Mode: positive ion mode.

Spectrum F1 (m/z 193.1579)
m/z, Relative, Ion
46.0650, 87, 
57.0333, 9, C3H5O+ (C10H16 lost)
57.0697, 16, C4H9+ (C9H12O lost)
59.0489, 100, C3H7O+ (C10H14 lost)
73.0281, 10, 
81.0696, 6, C6H9+ (C7H12O lost)
84.9594, 6, 
87.0438, 14, 
93.0696, 8, C7H9+ (C6H12O lost)
95.0852, 7, C7H11+ (C6H10O lost)
105.0693, 10, C8H9+ (C5H12O lost)
107.0851, 9, C8H11+ (C5H10O lost)
109.1006, 7, C8H13+ (C5H8O lost)
119.0849, 12, C9H11+ (C4H10O lost)
123.0802, 7, C8H11O+ (C5H10 lost)
123.1161, 7, C9H15+ (C4H6O lost)
133.1007, 23, 
135.0801, 6, C9H11O+ (C4H10 lost)
135.1163, 23, C10H15+ (C3H6O lost)
137.0589, 7, 
147.1165, 12, C11H15+ (C2H6O lost)
151.1112, 10, C10H15O+ (C3H6 lost)
165.0333, 6, 
167.0551, 13, 
175.0749, 6, 
175.1110, 14, 
175.1476, 20, C13H19+ (H2O lost)
193.1581, 47, C13H21O+ (precursor)
Best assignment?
C13H21O+; most likely C13H20O as [M+H]+. No structure assigned. Confidence 0.80. Observed at 13.3 min.

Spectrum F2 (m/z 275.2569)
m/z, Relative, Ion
55.0541, 3, 
57.0697, 88, C4H9+
59.0489, 10, C3H7O+
71.0853, 56, C5H11+
73.0282, 9, C3H5O2+
84.9594, 6, 
85.1009, 35, C6H13+ (C10H22O3 lost)
87.0438, 4, C4H7O2+ (C12H28O lost)
89.0594, 100, 
99.1164, 4, C7H15+ (C9H20O3 lost)
107.0699, 55, C4H11O3+ (C12H24 lost)
109.1006, 3, 
123.0801, 4, 
125.0958, 4, 
133.0757, 4, 
163.9639, 4, 
192.9101, 3, 
202.8944, 4, 
208.8826, 9, 
217.1582, 3, 
220.9053, 7, 
225.8849, 4, 
226.8927, 9, 
230.8893, 4, 
248.8999, 11, 
251.8851, 5, 
252.8708, 9, 
266.9093, 4, 
Identity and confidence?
Likely 2-(2-dodecoxyethoxy)ethanol, CCCCCCCCCCCCOCCOCCO or a close isomer (C16H34O3, [M+H]+). Confidence 0.77. Observed at 13.3 min.
Possible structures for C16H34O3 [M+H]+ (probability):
  2-(2-dodecoxyethoxy)ethanol, CCCCCCCCCCCCOCCOCCO 0.77
  not listed 0.23

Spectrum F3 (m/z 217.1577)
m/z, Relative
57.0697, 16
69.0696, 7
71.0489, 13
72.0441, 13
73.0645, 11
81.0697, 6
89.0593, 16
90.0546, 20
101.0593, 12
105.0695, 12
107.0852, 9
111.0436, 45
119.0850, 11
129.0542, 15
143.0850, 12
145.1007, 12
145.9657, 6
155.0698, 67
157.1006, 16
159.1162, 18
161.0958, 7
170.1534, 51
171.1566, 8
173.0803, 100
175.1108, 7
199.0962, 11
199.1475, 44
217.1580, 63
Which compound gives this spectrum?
Tentative composition C15H21O+. Some main peaks are unassigned, so the spectrum may be mixed. Observed at 13.3 min.

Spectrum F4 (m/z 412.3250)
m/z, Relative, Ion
57.0334, 12, C3H5O+
59.0490, 74, C3H7O+
65.0241, 6, CH5O3+
69.0697, 16, C5H9+
73.0281, 10, C3H5O2+
81.0696, 12, C6H9+
85.0645, 8, C5H9O+
87.0437, 100, C4H7O2+
89.0594, 8, C4H9O2+
99.0801, 49, C6H11O+
101.0593, 7, C5H9O2+
115.0749, 8, C6H11O2+
117.0905, 31, C6H13O2+
125.0956, 8, C8H13O+
133.0855, 6, 
133.1007, 6, 
143.1062, 12, C8H15O2+
155.1058, 7, C9H15O2+
157.1221, 17, C9H17O2+
171.9809, 5, 
175.1325, 10, C9H19O3+
204.8655, 5, 
215.1641, 8, C12H23O3+ (C8H23NO4 lost)
331.3273, 6, 
340.1557, 17, 
364.1559, 37, 
365.1586, 9, 
367.1982, 11, 
Identity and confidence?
C20H46NO7+; most likely C20H42O7 as [M+NH4]+. No structure assigned. Confidence 0.86. Observed at 13.3 min.

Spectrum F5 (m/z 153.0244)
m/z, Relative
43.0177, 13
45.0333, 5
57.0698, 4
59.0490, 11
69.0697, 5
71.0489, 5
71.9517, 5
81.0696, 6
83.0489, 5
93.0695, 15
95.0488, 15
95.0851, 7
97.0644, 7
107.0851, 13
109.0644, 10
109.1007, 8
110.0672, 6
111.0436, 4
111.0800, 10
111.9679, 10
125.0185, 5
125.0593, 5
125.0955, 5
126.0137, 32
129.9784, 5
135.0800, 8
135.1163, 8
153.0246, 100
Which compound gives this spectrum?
Losses from the precursor: HCN to 126.0137. No formula scored well. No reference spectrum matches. Observed at 13.3 min.

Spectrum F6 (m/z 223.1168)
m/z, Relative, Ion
57.0333, 3, 
57.0697, 5, C4H9+ (C5H10O6 lost)
59.0489, 14, C3H7O+ (C6H12O5 lost)
73.0281, 100, C3H5O2+ (C6H14O4 lost)
73.0645, 40, C4H9O+ (C5H10O5 lost)
87.0437, 4, 
89.0593, 59, C4H9O2+ (C5H10O4 lost)
95.0853, 3, 
107.0697, 3, 
109.1007, 3, 
121.1006, 3, 
130.9659, 7, 
131.1063, 8, C7H15O2+ (C2H4O4 lost)
133.0854, 18, 
137.0956, 4, 
147.9812, 15, 
149.0227, 7, 
155.9740, 6, 
156.9820, 8, 
163.1113, 5, 
165.0905, 3, 
177.0540, 3, 
177.9557, 5, 
195.1224, 7, C8H19O5+ (CO lost)
200.9717, 11, 
205.1217, 5, 
205.1580, 4, 
207.0311, 9, 
Which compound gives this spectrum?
Tentatively 2-[2-[2-(2-hydroxyethoxy)ethoxy]ethoxy]ethyl formate, O=COCCOCCOCCOCCO (C9H18O6, [M+H]+). Confidence 0.50. Observed at 13.3 min.
Possible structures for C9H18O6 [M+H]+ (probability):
  2-[2-[2-(2-hydroxyethoxy)ethoxy]ethoxy]ethyl formate, O=COCCOCCOCCOCCO 0.50
  not listed 0.50

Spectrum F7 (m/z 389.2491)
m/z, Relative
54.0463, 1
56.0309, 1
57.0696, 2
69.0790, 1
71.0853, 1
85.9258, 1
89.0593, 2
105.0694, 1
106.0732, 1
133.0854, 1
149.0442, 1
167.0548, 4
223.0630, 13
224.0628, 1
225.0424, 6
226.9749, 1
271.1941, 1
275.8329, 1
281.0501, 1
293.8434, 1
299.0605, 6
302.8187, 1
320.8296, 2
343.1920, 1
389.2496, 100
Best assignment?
Reads as siloxane background ion. Confidence 0.95. Observed at 13.3 min.

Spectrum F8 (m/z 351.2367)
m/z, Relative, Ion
57.0333, 2, 
57.0697, 9, C4H9+
59.0490, 12, C3H7O+
71.0853, 9, C5H11+
73.0283, 5, C3H5O2+
74.0961, 2, 
83.0854, 1, 
85.1009, 7, C6H13+
87.0437, 22, C4H7O2+
89.0594, 16, C4H9O2+
97.0646, 1, 
101.0593, 100, C5H9O2+
102.0626, 2, 
107.0697, 2, 
109.1009, 2, 
115.0751, 6, C6H11O2+
117.0906, 2, 
133.0855, 8, 
151.0961, 10, C6H15O4+
195.1223, 3, 
221.8753, 1, 
227.2000, 25, C14H27O2+ (C3H8O5 lost)
228.2035, 6, 
232.9276, 1, 
249.0423, 1, 
264.8717, 2, 
282.8823, 1, 
335.2774, 2, 
Annotation?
C17H35O7+; most likely C17H34O7 as [M+H]+. No structure assigned. Confidence 0.89. Observed at 13.3 min.

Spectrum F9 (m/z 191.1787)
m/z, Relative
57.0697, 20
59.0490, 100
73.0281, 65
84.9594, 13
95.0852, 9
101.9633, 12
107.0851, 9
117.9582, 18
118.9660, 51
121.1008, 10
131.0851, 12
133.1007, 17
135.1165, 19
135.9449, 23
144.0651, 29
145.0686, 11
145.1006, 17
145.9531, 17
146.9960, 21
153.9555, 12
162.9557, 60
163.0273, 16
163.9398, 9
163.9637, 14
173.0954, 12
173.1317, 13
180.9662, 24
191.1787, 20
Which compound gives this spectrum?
Tentative composition C14H23+. This spectrum alone may not be enough to confirm it. Some main peaks are unassigned, so the spectrum may be mixed. Observed at 13.4 min.

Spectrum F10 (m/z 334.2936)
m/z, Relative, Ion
57.0697, 73, C4H9+
59.0489, 16, C3H7O+
71.0853, 63, C5H11+
73.0281, 34, C3H5O2+
73.0645, 6, C4H9O+
74.0962, 7, 
83.0852, 6, C6H11+
84.9593, 5, 
85.1009, 46, C6H13+
87.0437, 46, C4H7O2+
89.0594, 100, 
99.1164, 5, C7H15+
107.0699, 6, C4H11O3+
109.1007, 5, C8H13+
133.0857, 29, 
151.0957, 17, C6H15O4+ (C12H25N lost)
177.1116, 5, 
193.8934, 4, 
195.1222, 8, 
201.8639, 5, 
219.8746, 6, 
225.0600, 5, 
227.1997, 46, 
228.2031, 15, 
237.9075, 5, 
248.8998, 5, 
288.8392, 8, 
326.1566, 4, 
Which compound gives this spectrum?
Tentative composition C18H40NO4+. Confidence 0.59. Observed at 13.4 min.
Possible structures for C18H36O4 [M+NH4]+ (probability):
  2-[2-(2-dodec-1-enoxyethoxy)ethoxy]ethanol, CCCCCCCCCCC=COCCOCCOCCO 0.25
  not listed 0.75

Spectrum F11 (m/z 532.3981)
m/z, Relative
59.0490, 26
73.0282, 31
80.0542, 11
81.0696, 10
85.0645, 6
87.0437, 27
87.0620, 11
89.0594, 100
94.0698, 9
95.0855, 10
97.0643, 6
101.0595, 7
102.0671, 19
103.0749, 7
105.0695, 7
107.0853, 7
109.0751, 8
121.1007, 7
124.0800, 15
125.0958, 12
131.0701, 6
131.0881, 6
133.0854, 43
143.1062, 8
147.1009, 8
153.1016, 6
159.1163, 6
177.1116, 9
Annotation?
By mass alone: 159.1163 C12H15+, 153.1016 C8H13N2O+, 147.1009 C7H15O3+, 143.1062 C8H15O2+, 131.0701 C6H11O3+, 125.0958 C8H13O+, 121.1007 C9H13+, 107.0853 C8H11+, 105.0695 C8H9+, 103.0749 C5H11O2+, 101.0595 C5H9O2+, 97.0643 C6H9O+, 95.0855 C7H11+, 89.0594 C4H9O2+, 87.0437 C4H7O2+, 85.0645 C5H9O+, 81.0696 C6H9+, 73.0282 C3H5O2+, 59.0490 C3H7O+. Possible markers: 89.0594 (polyethylene glycol unit). No formula scored well. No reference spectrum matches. Observed at 13.4 min.

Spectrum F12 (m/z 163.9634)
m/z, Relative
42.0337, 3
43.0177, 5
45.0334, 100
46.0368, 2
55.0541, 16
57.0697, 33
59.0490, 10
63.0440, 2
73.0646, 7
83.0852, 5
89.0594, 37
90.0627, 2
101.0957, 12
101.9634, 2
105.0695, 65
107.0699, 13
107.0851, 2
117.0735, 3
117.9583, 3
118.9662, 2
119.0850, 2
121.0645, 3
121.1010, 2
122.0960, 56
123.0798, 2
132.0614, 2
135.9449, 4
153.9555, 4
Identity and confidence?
No formula scored well. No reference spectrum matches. Observed at 13.4 min.

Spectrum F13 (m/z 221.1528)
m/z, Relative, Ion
57.0697, 35, C4H9+ (C10H12O2 lost)
59.0490, 26, C3H7O+ (C11H14O lost)
69.0696, 12, C5H9+ (C9H12O2 lost)
87.0437, 33, C4H7O2+ (C10H14 lost)
95.0852, 12, C7H11+ (C7H10O2 lost)
107.0851, 11, C8H11+ (C6H10O2 lost)
109.1008, 16, C8H13+ (C6H8O2 lost)
111.0800, 28, C7H11O+ (C7H10O lost)
119.0851, 11, C9H11+ (C5H10O2 lost)
121.0645, 16, C8H9O+ (C6H12O lost)
130.9659, 21, 
132.9816, 19, 
133.1009, 14, 
137.0957, 20, C9H13O+ (C5H8O lost)
144.9816, 100, 
145.9656, 24, 
146.9609, 10, 
153.0905, 15, C9H13O2+ (C5H8 lost)
162.9921, 18, 
163.1113, 12, C11H15O+ (C3H6O lost)
163.9761, 12, 
165.0906, 22, C10H13O2+ (C4H8 lost)
175.1477, 24, C13H19+ (CH2O2 lost)
175.9760, 10, 
193.1582, 36, C13H21O+ (CO lost)
203.1426, 14, C14H19O+ (H2O lost)
203.1786, 18, 
221.1530, 45, C14H21O2+ (precursor)
Best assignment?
C14H21O2+; most likely C14H20O2 as [M+H]+. No structure assigned. Confidence 0.90. Observed at 13.4 min.

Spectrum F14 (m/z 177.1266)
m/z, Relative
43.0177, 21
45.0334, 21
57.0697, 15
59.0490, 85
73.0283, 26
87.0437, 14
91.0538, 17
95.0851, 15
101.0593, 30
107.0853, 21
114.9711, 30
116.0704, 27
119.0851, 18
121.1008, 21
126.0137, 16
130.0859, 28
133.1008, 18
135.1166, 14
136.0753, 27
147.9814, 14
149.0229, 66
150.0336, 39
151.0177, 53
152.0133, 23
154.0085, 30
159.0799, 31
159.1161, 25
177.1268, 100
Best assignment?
C12H17O+; most likely C12H16O as [M+H]+. No structure assigned. Observed at 13.4 min.

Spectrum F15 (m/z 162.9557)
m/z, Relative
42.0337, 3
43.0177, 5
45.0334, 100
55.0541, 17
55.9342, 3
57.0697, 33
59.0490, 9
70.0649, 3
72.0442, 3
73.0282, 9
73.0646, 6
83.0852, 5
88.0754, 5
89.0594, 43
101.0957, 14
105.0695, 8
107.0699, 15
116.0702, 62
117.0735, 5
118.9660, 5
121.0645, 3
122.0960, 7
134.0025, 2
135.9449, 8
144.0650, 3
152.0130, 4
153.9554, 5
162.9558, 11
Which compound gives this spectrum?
No formula scored well. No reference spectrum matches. Observed at 13.4 min.

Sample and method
Organism or sample type: Archangium primigenium
Instrument: Orbitrap Fusion
This injection: method: Orbitrap Fusion
Data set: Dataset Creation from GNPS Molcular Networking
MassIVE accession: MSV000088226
